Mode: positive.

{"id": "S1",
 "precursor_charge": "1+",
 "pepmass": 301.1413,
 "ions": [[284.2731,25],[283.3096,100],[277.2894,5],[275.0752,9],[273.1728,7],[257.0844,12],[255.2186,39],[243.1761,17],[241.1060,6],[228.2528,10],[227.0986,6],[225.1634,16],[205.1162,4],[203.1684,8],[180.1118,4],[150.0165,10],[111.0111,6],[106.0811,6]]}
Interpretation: Composition C16H22NaO4+; not identified further. This ion alone may not settle the call. Much of the strong signal is not assigned to this ion. Observed at 3.2 min.

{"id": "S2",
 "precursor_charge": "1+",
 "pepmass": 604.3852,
 "ions": [[263.1647,100,"C16H23O3+ (*CCOC(=O)CCc1cc(C)c(O)c(C(C)(C)C)c1)"],[219.1387,12,"C14H19O2+ (*C(=O)CCc1cc(C)c(O)c(C(C)(C)C)c1)"],[207.1022,88,"C12H15O3+"],[177.1278,90,"C12H17O+ (*Cc1cc(C)c(O)c(C(C)(C)C)c1)"],[163.0757,15,"C10H11O2+"],[121.0649,8,"C8H9O+"]]}
Interpretation: Likely Cc1cc(CCC(=O)OCCOCCOCCOC(=O)CCc2cc(C)c(O)c(C(C)(C)C)c2)cc(C(C)(C)C)c1O (C34H50O8, [M+NH4]+). Likely class: Benzene and substituted derivatives. Estimated probability 0.83. Observed at 3.0 min.
Ranked candidates for C34H50O8 [M+NH4]+: Cc1cc(CCC(=O)OCCOCCOCCOC(=O)CCc2cc(C)c(O)c(C(C)(C)C)c2)cc(C(C)(C)C)c1O (83%); other (17%)

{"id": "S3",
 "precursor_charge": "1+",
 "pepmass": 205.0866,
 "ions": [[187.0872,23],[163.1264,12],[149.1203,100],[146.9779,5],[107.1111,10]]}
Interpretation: Reads as siloxane background ion. A better scan would help confirm this. Estimated probability 0.93. Observed at 2.9 min.

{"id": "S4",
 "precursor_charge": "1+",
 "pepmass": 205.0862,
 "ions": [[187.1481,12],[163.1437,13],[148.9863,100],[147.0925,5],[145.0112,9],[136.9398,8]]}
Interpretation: Ion formula probably C12H13O3+. A better scan would help confirm this. Much of the strong signal is not assigned to this ion. Observed at 3.4 min.

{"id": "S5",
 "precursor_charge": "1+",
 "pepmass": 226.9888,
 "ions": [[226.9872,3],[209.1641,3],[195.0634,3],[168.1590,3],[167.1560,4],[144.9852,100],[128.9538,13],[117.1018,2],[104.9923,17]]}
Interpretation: Reads as salt cluster ion (C4H7O5Na4+). Estimated probability 0.97. Observed at 2.9 min.

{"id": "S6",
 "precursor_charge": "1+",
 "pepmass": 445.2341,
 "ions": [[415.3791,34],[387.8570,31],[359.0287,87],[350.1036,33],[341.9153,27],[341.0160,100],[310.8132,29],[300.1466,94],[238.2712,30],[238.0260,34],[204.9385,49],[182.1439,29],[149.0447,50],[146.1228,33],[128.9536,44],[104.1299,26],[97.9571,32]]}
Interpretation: Reads as siloxane background ion. A better scan would help confirm this. Estimated probability 0.93. Observed at 3.3 min.

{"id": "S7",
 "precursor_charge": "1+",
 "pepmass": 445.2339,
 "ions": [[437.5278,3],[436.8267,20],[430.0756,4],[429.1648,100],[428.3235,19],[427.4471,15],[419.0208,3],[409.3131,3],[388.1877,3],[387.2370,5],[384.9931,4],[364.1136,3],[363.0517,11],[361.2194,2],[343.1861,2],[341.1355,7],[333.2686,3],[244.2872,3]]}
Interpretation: Reads as siloxane background ion. A better scan would help confirm this. Estimated probability 0.93. Observed at 3.1 min.

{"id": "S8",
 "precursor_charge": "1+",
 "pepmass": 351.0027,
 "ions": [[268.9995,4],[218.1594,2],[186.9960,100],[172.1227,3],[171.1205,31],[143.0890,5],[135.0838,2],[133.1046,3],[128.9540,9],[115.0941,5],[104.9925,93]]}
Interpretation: Reads as salt cluster ion (C8H12O8Na5+). Estimated probability 0.97. Observed at 2.8 min.

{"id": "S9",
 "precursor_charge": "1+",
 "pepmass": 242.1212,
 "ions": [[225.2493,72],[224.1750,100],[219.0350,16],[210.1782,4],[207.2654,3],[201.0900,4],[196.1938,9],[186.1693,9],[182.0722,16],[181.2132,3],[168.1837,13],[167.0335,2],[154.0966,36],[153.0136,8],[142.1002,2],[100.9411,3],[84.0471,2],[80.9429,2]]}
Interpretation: Ion formula probably C12H20NO2S+. A better scan would help confirm this. Much of the strong signal is not assigned to this ion. Observed at 3.4 min.

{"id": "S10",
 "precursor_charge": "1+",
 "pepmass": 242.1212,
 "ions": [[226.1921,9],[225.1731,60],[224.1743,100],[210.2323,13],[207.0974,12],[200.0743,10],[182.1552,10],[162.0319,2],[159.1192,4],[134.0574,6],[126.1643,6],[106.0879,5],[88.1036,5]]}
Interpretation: Ion formula probably C12H20NO2S+. A better scan would help confirm this. Much of the strong signal is not assigned to this ion. Observed at 3.1 min.

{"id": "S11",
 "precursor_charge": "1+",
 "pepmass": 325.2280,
 "ions": [[325.2283,100,"C21H29N2O+ (precursor)"],[233.1655,98,"C14H21N2O+ loss of C7H8"],[91.0542,32,"C7H7+ benzyl/tropylium"]]}
Interpretation: Likely Denatonium, CC[N+](CC)(CC(=O)Nc1c(C)cccc1C)Cc1ccccc1 (C21H29N2O, [M]+). Likely class: Carboxylic acids and derivatives. Estimated probability 0.90. Observed at 3.2 min.
Ranked candidates for C21H29N2O [M]+: Denatonium, CC[N+](CC)(CC(=O)Nc1c(C)cccc1C)Cc1ccccc1 (90%); other (10%)

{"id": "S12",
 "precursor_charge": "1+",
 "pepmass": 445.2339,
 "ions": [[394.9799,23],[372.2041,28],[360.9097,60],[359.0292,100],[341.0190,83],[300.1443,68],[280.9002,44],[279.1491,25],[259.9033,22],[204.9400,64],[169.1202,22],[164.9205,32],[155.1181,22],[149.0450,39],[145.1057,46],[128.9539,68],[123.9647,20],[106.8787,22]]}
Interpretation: Reads as siloxane background ion. Estimated probability 0.95. Observed at 3.1 min.

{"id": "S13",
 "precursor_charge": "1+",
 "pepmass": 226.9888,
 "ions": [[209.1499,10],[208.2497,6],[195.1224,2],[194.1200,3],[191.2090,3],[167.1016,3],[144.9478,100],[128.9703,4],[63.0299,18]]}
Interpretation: Reads as salt cluster ion (C4H7O5Na4+). A better scan would help confirm this. Estimated probability 0.95. Observed at 2.9 min.

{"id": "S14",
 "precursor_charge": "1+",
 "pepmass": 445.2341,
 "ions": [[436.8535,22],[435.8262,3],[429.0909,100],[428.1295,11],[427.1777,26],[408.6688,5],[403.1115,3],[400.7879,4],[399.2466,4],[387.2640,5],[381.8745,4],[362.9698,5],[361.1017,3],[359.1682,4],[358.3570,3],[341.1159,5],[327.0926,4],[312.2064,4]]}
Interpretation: Reads as siloxane background ion. A better scan would help confirm this. Estimated probability 0.93. Observed at 3.3 min.

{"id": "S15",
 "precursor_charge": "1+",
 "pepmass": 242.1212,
 "ions": [[242.1212,100,"C12H20NO2S+ (precursor)"],[224.1652,1],[214.0899,1,"C10H16NO2S+ loss of C2H4"],[196.0791,1,"C10H14NOS+ loss of C2H6O"],[106.0651,2,"C7H8N+ loss of C5H12O2S"]]}
Interpretation: Ion C12H20NO2S+, likely [M+H]+ of C12H19NO2S; structure open. Estimated probability 0.83. Observed at 3.4 min.

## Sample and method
Organism or sample type: Homo sapiens
Mass spectrometer: LTQ Orbitrap Velos
Study design: Lipidomics of human cell lines to see how Zika virus infection changes host lipids, especially sphingolipids. Huh7 cells were mock or Zika infected for 24 and 48 h, HEK293T cells expressed ZIKV NS4B versus empty vector, and Huh7 cells were treated with sphingolipid synthesis inhibitors versus vehicle.
Time: 72 h
Dose: 5 uM
Method: positive ion mode lipidomics, LC-MS/MS
Strain: Huh7 cell line
Material: cultured cells (lipid extract)
Title: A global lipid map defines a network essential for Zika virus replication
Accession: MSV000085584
